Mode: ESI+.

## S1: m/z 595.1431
449.1074 3
288.0618 17
287.0541 100 C15H11O6+
147.0668 4
129.0546 9 C6H9O3+
85.0281 11 C4H5O2+
71.0478 3
What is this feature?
Tentatively Tiliroside, O=C(C=Cc1ccc(O)cc1)OCC1OC(Oc2c(-c3ccc(O)cc3)oc3cc(O)cc(O)c3c2=O)C(O)C(O)C1O or a related isomer (C30H26O13, [M+H]+). Class: Flavonoids. RT = 6.1 min.
Chance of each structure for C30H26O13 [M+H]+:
  Tiliroside, O=C(C=Cc1ccc(O)cc1)OCC1OC(Oc2c(-c3ccc(O)cc3)oc3cc(O)cc(O)c3c2=O)C(O)C(O)C1O, p=38%
  something else, p=62%

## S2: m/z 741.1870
724.1902 11
723.1827 29 C32H35O19+ (H2O lost)
706.1850 8
705.1801 19
688.1606 5
687.1686 20 C29H35O19+ (C3H2O lost)
675.1779 3
657.1561 6
651.1727 10
633.1683 6 C26H33O18+
603.1375 10
547.1431 7 C26H27O13+
529.1403 4
512.1268 4
511.1183 10
446.1209 4
445.1164 19
428.1060 19
427.1029 100
410.0992 4
409.0941 19
391.0867 3
379.0826 6
355.0873 5 C12H19O12+
325.0696 5 C18H13O6+
178.0569 10
177.0549 94 C10H9O3+
145.0280 5 C9H5O2+
Best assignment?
Ion formula probably C32H37O20+. RT = 8.1 min

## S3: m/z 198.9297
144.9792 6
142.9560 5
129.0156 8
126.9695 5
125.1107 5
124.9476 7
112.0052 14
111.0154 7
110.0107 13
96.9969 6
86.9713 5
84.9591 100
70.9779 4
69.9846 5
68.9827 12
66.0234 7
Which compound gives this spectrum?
Likely inorganic or metal-containing ion. A better scan would help confirm this. RT = 0.7 min

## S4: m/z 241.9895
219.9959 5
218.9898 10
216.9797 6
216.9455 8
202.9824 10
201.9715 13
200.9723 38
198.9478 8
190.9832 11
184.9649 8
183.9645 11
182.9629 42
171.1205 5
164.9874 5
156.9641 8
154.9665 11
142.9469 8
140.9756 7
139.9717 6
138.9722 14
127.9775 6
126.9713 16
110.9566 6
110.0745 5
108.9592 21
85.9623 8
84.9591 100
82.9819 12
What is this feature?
Likely inorganic or metal-containing ion. RT = 0.7 min

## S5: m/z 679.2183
339.1098 13 C16H19O8+
323.1342 8 C13H23O9+
321.1398 4
321.0938 6
317.0762 4
311.1260 17 C19H19O4+
178.0605 10
177.0540 100 C10H9O3+
175.0781 5
137.0588 11 C8H9O2+
Which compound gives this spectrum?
Ion formula probably C32H39O16+. Class: Cinnamic acids and derivatives. RT = 8.4 min

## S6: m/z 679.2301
417.0685 5 C16H17O13+
339.1055 6 C16H19O8+
323.1333 7 C13H23O9+
321.1076 8
313.1375 6
311.1249 15 C19H19O4+
178.0603 20
177.0529 100 C10H9O3+
145.0317 7
137.0639 12
What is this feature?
Ion formula probably C36H39O13+. A better scan would help confirm this. RT = 8.3 min

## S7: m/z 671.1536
369.1123 17 C24H17O4+
369.0437 3
351.1032 7
339.1029 8 C23H15O3+
305.0739 3
304.0581 4
303.0498 15 C15H11O7+
208.0699 7
207.0654 100 C11H11O4+
177.0540 6 C10H9O3+
175.0377 4 C10H7O3+
What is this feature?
Ion formula probably C32H31O16+. A better scan would help confirm this. RT = 7.7 min.
Chance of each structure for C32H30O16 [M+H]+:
  COc1cc(C=CC(=O)OCC2OC(Oc3c(-c4ccc(O)c(O)c4)oc4cc(O)cc(O)c4c3=O)C(O)C(O)C2O)cc(OC)c1O, p=18%
  COc1cc(C=CC(=O)OCC2OC(Oc3cc(O)c4c(=O)c(O)c(-c5ccc(O)c(O)c5)oc4c3)C(O)C(O)C2O)cc(OC)c1O (in silico), p=4%
  COc1cc(C=CC(=O)OCC2OC(Oc3cc4oc(-c5ccc(O)c(O)c5)cc(=O)c4c(O)c3O)C(O)C(O)C2O)cc(OC)c1O (in silico), p=3%
  something else, p=75%

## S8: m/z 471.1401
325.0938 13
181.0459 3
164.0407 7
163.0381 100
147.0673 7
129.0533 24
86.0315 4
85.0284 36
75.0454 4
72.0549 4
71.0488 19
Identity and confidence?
Likely metal adduct ion. RT = 6.0 min

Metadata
Sample origin: Eremophila bowmanii
Mass spectrometer: micrOTOF-Q II
This injection: setting: eremean; material: leaf extract; phylogenetic clade: h10
Study: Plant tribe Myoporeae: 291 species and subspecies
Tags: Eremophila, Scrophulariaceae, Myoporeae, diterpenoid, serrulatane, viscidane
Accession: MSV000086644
